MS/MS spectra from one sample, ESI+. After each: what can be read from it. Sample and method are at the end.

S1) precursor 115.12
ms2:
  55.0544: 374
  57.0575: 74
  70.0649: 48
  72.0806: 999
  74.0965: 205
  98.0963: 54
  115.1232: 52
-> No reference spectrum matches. No confident formula. Observed at 1086 s.

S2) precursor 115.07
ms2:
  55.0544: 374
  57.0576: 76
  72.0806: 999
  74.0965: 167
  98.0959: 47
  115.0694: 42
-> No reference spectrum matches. No confident formula. Observed at 1087 s.

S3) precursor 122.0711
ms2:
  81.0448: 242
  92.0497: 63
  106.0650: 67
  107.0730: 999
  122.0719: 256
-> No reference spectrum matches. No confident formula. By mass alone: 92.0497 C6H6N+, 81.0448 C4H5N2+. Observed at 1088 s.

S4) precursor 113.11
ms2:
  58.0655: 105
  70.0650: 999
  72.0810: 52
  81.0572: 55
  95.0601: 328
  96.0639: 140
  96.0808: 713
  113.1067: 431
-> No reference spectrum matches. No confident formula. Observed at 1088 s.

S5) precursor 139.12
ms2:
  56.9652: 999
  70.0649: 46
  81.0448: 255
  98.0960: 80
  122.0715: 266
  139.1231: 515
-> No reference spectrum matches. No confident formula. Observed at 1091 s.

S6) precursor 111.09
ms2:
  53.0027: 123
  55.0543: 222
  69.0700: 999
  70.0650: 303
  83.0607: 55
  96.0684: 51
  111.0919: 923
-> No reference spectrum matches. No confident formula. By mass alone: 70.0650 C4H8N+, 69.0700 C5H9+, 55.0543 C4H7+. Possible markers: 70.0650 (proline immonium). Observed at 1092 s.

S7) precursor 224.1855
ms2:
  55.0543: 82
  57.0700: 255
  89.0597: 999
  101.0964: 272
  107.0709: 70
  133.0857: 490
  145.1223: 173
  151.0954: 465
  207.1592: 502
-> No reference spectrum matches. No confident formula. Observed at 1093 s.

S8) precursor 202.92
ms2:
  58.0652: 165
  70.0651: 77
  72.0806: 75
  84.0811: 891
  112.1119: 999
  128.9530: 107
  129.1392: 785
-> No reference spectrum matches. No confident formula. Observed at 1093 s.

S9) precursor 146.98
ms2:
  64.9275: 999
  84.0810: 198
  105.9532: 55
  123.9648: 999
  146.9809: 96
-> Likely inorganic or metal-containing ion. Estimated probability 0.80. Observed at 1094 s.

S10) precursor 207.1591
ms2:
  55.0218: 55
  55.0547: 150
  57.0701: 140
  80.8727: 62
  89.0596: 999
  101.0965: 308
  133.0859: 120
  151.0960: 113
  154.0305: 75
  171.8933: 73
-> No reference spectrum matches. No confident formula. By mass alone: 133.0859 C6H13O3+, 101.0965 C6H13O+, 89.0596 C4H9O2+, 57.0701 C4H9+. Possible markers: 89.0596 (polyethylene glycol unit). Observed at 1095 s.

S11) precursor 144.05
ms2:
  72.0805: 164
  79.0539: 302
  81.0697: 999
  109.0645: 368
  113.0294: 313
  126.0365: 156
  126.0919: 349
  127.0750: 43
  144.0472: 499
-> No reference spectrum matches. No confident formula. Observed at 1097 s.

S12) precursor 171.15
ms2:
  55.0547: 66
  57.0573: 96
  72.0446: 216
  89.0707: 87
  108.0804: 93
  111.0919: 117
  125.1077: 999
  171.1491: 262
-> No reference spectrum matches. No confident formula. By mass alone: 125.1077 C7H13N2+, 111.0919 C6H11N2+, 89.0707 C3H9N2O+, 72.0446 C3H6NO+, 55.0547 C4H7+. Observed at 1097 s.

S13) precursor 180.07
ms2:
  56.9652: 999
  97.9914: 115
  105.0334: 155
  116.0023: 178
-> Likely calcium adduct ion: CaC8H14NO+. Estimated probability 0.64. Observed at 1097 s.

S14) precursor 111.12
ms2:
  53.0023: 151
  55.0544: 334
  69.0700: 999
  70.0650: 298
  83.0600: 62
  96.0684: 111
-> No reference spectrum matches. No confident formula. Observed at 1098 s.

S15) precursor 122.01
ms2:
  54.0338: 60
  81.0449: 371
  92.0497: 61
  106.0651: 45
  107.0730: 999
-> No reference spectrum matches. No confident formula. Observed at 1099 s.

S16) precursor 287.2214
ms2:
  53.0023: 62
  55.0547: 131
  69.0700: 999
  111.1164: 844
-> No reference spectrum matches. No confident formula. By mass alone: 111.1164 C8H15+, 69.0700 C5H9+. Observed at 1100 s.

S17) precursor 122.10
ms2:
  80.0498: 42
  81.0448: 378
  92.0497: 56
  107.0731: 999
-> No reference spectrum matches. No confident formula. Observed at 1101 s.

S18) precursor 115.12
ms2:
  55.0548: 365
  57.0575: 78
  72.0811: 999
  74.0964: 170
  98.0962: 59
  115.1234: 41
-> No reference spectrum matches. No confident formula. Observed at 1102 s.

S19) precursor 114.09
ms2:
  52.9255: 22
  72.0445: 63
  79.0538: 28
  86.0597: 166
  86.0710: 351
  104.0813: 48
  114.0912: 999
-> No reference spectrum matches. No confident formula. By mass alone: 86.0710 C3H8N3+, 86.0597 C4H8NO+, 72.0445 C3H6NO+. Observed at 1102 s.

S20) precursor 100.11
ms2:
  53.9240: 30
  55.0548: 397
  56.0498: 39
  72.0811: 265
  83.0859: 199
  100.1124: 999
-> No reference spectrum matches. No confident formula. Observed at 1103 s.

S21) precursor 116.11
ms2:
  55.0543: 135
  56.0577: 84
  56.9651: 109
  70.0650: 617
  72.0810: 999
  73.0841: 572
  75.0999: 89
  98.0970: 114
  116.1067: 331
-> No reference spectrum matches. No confident formula. Observed at 1103 s.

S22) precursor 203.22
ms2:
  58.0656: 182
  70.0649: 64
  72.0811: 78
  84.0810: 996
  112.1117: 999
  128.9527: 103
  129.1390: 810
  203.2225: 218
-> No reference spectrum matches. No confident formula. Observed at 1105 s.

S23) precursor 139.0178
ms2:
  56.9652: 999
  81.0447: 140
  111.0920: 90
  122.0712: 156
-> Likely inorganic or metal-containing ion. Estimated probability 0.80. Observed at 1107 s.

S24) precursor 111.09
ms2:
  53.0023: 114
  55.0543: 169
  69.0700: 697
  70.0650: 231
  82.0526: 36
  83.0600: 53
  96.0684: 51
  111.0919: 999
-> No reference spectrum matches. No confident formula. By mass alone: 83.0600 C4H7N2+, 70.0650 C4H8N+, 69.0700 C5H9+, 55.0543 C4H7+. Possible markers: 70.0650 (proline immonium). Observed at 1107 s.

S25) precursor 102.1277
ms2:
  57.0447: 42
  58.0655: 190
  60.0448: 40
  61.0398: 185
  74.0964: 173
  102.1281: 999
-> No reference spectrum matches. No confident formula. By mass alone: 74.0964 C4H12N+, 58.0655 C3H8N+. Observed at 1108 s.

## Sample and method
Organism: Homo sapiens
Mass spectrometer: Q Exactive
Clinical group: resistant hypertension patients
Method: pHILIC, Q Exactive, positive mode MS/MS
Extract: chloroform/methanol/water (1:3:1)
Material: urine
Smoking: ExSmoker
Project: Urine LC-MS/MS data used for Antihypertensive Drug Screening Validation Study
